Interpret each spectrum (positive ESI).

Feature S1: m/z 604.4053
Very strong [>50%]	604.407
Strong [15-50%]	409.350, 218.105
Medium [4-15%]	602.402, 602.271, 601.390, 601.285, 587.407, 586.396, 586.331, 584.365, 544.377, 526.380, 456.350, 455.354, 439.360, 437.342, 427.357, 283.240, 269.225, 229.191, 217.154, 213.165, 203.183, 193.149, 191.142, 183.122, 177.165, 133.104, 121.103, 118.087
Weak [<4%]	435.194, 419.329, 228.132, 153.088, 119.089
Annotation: Neutral losses: H2O to 586.396. Low-mass fragments fit 118.087 C5H12NO2+. Observed at 6.3 min.

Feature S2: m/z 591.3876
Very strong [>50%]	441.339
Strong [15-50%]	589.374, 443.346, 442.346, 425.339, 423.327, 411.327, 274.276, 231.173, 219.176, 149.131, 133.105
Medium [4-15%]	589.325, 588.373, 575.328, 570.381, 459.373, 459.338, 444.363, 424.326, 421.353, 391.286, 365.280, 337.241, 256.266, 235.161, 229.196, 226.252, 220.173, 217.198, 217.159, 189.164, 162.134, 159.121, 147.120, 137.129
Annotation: The ion is C34H55O8+. Observed at 6.3 min.

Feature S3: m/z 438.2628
Very strong [>50%]	438.262 [C27H36NO4+ precursor], 297.240
Strong [15-50%]	436.308, 420.256 [C27H34NO3+ (loss of H2O)], 245.193, 215.177, 201.165 [C15H21+], 189.164 [C14H21+], 185.132 [C14H17+], 173.133 [C13H17+], 161.133 [C12H17+], 149.096 [C10H13O+], 145.102 [C11H13+], 133.100, 121.103, 119.086 [C9H11+], 109.102 [C8H13+], 85.029 [C4H5O2+]
Medium [4-15%]	422.290, 421.327, 421.250, 381.221, 271.206 [C19H27O+], 249.195, 203.178, 191.142 [C13H19O+], 187.149 [C14H19+], 171.119, 149.133 [C11H17+], 131.087, 130.087 [C6H12NO2+], 121.064 [C8H9O+], 114.064, 107.085 [C8H11+], 95.088, 81.070 [C6H9+]
Annotation: Ion formula probably C27H36NO4+. Observed at 6.5 min.

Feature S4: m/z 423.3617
Very strong [>50%]	423.362 [C30H47O+ precursor]
Strong [15-50%]	285.247, 203.180 [C15H23+], 201.165 [C15H21+], 175.147 [C13H19+]
Medium [4-15%]	421.339, 421.302, 408.257, 405.311, 404.371, 269.231, 265.185, 231.209, 229.194 [C17H25+], 215.179 [C16H23+], 205.194 [C15H25+], 203.152, 191.179 [C14H23+], 189.162, 187.145, 185.138, 177.164 [C13H21+], 173.133 [C13H17+], 161.131, 161.041, 160.124, 151.074, 149.096 [C10H13O+], 147.118, 144.096, 139.111 [C9H15O+], 136.117, 133.102 [C10H13+], 121.102 [C9H13+], 109.103 [C8H13+], 95.085 [C7H11+]
Annotation: Ion formula probably C30H47O+. Observed at 6.7 min.

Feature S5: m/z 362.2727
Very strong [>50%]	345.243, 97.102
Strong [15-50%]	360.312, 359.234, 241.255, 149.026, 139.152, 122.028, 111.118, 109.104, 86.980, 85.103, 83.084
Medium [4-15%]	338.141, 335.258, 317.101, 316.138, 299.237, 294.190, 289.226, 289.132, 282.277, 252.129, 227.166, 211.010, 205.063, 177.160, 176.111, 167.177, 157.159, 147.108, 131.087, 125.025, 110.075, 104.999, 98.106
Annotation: Low-mass fragments fit 131.087 C10H11+, 111.118 C8H15+, 97.102 C7H13+. Observed at 6.8 min.

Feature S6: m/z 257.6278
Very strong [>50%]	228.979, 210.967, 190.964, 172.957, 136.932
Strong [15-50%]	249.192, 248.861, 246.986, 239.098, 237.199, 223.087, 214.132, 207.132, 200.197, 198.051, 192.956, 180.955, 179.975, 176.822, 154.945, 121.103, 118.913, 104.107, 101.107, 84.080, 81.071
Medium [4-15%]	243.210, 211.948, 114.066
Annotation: Unassigned. Observed at 7.0 min.

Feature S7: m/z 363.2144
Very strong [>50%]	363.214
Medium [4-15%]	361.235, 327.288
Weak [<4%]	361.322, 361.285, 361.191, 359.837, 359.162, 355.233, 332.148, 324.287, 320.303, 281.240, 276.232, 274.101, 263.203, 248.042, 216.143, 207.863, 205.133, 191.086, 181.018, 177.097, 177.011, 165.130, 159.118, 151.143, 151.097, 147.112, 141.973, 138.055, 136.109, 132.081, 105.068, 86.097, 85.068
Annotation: Low-mass fragments fit 159.118 C12H15+, 147.112 C6H15N2O2+, 132.081 C9H10N+, 86.097 C5H12N+. Often a marker: 86.097 (leucine or isoleucine immonium); isomers are possible. Observed at 7.4 min.

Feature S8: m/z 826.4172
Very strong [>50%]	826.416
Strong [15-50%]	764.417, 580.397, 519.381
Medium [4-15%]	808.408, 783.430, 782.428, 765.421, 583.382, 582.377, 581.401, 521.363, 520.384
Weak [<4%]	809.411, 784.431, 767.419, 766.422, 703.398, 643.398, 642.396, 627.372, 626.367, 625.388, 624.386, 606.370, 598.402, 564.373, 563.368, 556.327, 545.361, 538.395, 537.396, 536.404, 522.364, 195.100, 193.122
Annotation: Neutral losses: H2O to 808.408, CO2 to 782.428. Observed at 9.0 min.

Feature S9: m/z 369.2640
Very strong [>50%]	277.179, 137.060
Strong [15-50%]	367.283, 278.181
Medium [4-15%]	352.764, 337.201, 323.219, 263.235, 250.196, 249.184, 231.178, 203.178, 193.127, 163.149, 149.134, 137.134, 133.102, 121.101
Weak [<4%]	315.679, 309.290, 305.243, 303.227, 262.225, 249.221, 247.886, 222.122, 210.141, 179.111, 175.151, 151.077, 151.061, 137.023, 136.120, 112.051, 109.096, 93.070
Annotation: Ion formula probably C21H37O5+. Much of the strong signal is not assigned to this ion. Observed at 9.2 min.

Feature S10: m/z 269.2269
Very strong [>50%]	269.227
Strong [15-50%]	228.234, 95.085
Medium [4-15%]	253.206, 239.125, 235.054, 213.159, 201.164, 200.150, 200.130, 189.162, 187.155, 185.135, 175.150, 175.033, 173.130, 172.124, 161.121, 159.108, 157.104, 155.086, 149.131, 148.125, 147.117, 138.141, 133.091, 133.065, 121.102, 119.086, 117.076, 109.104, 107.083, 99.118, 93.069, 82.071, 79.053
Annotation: Ion formula probably C20H29+. Observed at 9.6 min.

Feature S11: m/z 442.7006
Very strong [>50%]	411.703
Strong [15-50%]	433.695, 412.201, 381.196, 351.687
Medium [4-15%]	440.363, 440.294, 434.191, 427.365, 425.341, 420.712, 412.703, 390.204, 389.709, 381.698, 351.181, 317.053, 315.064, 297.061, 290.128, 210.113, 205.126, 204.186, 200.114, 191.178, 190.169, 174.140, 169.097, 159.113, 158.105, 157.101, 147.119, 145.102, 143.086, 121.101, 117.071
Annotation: Low-mass fragments fit 145.102 C11H13+, 121.101 C9H13+. Observed at 9.6 min.

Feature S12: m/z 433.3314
Very strong [>50%]	177.091 [C11H13O2+], 137.060 [C8H9O2+]
Strong [15-50%]	416.323, 415.316, 218.152, 191.110, 163.079, 149.095 [C10H13O+]
Medium [4-15%]	431.352, 418.376, 415.268, 414.380, 413.381, 411.108, 397.305, 386.319, 385.216, 320.700, 278.188, 255.207, 247.011, 233.002, 219.156, 213.002, 191.177, 189.128 [C13H17O+], 179.106 [C11H15O2+], 177.170, 162.088, 162.067, 151.077 [C9H11O2+], 149.058, 138.064, 133.102 [C10H13+], 82.943, 81.071 [C6H9+]
Annotation: C27H45O4+; most likely C27H44O4 as [M+H]+. No structure assigned. Class: Prenol lipids. Observed at 9.9 min.
Candidates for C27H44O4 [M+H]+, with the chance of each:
- Cc1cc(O)cc2c1OC(C)(CCCC(C)CCCC(C)CCCC(C)C(=O)O)CC2 0.38
- something else 0.62

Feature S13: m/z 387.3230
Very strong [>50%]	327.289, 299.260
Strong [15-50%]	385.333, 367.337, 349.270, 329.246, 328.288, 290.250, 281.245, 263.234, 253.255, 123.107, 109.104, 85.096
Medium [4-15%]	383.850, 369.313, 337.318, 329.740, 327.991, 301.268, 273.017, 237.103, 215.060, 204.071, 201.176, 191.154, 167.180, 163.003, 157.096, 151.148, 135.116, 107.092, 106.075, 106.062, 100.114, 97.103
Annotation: Low-mass fragments fit 167.180 C12H23+, 151.148 C11H19+. Observed at 10.6 min.

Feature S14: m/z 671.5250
Very strong [>50%]	355.262 [C24H35O2+]
Strong [15-50%]	635.503 [C42H67O4+ (loss of 2 H2O)], 356.264
Medium [4-15%]	669.557, 669.527, 669.480, 668.519, 668.473, 668.417, 653.510 [C42H69O5+ (loss of H2O)], 636.511, 353.239, 313.218 [C21H29O2+], 254.204, 247.174, 245.157, 169.100
Weak [<4%]	667.387, 665.894, 373.267, 364.321, 354.249, 337.249, 287.197, 281.249, 268.178, 264.239, 204.154, 185.126, 173.136, 165.086, 161.134, 141.099, 137.096, 135.115, 107.088
Annotation: [M+H]+ of C42H70O6; a weak lead is cholic acid-C18:2, CCCCCC=CCC=CCCCCCCCC(=O)OC1CCC2(C)C(C1)CC(O)C1C2CC(O)C2(C)C(C(C)CCC(=O)O)CCC12 or something close to it. Class: Steroids and steroid derivatives. Observed at 11.0 min.

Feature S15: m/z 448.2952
Very strong [>50%]	448.298 [C28H38N3O2+ precursor], 165.091 [C10H13O2+]
Strong [15-50%]	428.365, 389.223 [C25H29N2O2+ (loss of C3H9N)], 231.148 [C14H19N2O+], 216.138 [C14H18NO+], 188.109 [C12H14NO+]
Medium [4-15%]	446.384, 446.337, 446.264, 445.365, 431.392, 430.369, 430.279, 429.376, 427.351, 426.307, 402.370, 400.352, 390.226, 378.374, 376.232, 361.197, 347.176 [C22H23N2O2+], 245.166 [C15H21N2O+], 217.138, 203.116, 188.044, 187.104, 183.042, 175.099, 173.110, 166.093, 159.865, 155.013, 98.986
Annotation: Ion formula probably C28H38N3O2+. Observed at 11.3 min.

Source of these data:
Source: Mus musculus
Acquired on: maXis
Study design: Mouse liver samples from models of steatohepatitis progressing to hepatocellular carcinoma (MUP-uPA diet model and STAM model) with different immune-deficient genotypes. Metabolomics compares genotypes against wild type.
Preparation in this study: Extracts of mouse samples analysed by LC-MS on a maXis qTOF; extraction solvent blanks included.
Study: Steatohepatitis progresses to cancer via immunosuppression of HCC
Tags: HCC, NAFLD, NASH
